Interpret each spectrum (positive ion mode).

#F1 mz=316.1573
STRONG (> 50 %) at m/z 316.157 [C15H26NO4S+ (precursor)].
MEDIUM (10–50 %) at m/z 70.066 [C4H8N+], 302.042, 86.006 [C3H4NS+], 132.011 [C4H6NO2S+], 93.070 [C7H9+], 81.070 [C6H9+], 270.152 [C14H24NO2S+], 67.055 [C5H7+], 91.055 [C7H7+], 79.055 [C6H7+], 58.996 [C2H3S+], 133.101 [C10H13+], 56.050 [C3H6N+], 298.147 [C15H24NO3S+], 97.011 [C5H5S+], 82.066 [C5H8N+], 105.070 [C8H9+].
Interpretation: Likely formula C15H25NO4S ([M+H]+, ion C15H26NO4S+). Class: Carboxylic acids and derivatives. CE 27.5.
Possible structures for C15H25NO4S [M+H]+ (probability): O=C(O)CCCCCCC=CCCC1NC(C(=O)O)CS1 (in silico): 13%; something else: 87%

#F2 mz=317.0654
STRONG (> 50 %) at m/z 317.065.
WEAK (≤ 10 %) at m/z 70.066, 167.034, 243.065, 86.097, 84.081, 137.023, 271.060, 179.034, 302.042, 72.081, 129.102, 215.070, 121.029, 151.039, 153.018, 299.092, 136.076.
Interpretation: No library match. Formula: undetermined. Neutral losses: CH2O2 to 271.060, C2H2O3 to 243.065. Low-mass fragments fit 136.076 C8H10NO+, 129.102 C6H13N2O+, 86.097 C5H12N+, 84.081 C5H10N+. CE 27.5.

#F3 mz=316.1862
STRONG (> 50 %) at m/z 116.071 [C5H10NO2+], 70.066 [C4H8N+], 86.097 [C5H12N+], 173.128 [C8H17N2O2+].
MEDIUM (10–50 %) at m/z 72.081 [C4H10N+], 60.045 [C2H6NO+], 84.081 [C5H10N+], 201.123 [C9H17N2O3+].
WEAK (≤ 10 %) at m/z 87.056 [C3H7N2O+], 129.102 [C6H13N2O+], 84.045 [C4H6NO+], 128.107 [C7H14NO+], 171.149 [C9H19N2O+], 199.180 [C11H23N2O+], 157.097, 69.070.
Interpretation: [M+H]+ of C14H25N3O5; a weak lead is Ser-Leu-Pro, CC(C)CC(NC(=O)C(N)CO)C(=O)N1CCCC1C(=O)O or something close to it. Class: Carboxylic acids and derivatives. CE 27.5.
Possible structures for C14H25N3O5 [M+H]+ (probability): Ser-Ile-Pro, CCC(C)C(NC(=O)C(N)CO)C(=O)N1CCCC1C(=O)O: 17%; Ser-Leu-Pro, CC(C)CC(NC(=O)C(N)CO)C(=O)N1CCCC1C(=O)O: 5%; Ile-Ser-Pro, CCC(C)C(N)C(=O)NC(CO)C(=O)N1CCCC1C(=O)O: 5%; something else: 73%

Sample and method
Source given for the study: Polygonatum cyrtonema
Mass spectrometer: Q Exactive
Title: Reference metabolome of Polygonatum cyrtonema, several tissues, redundant spectra removed
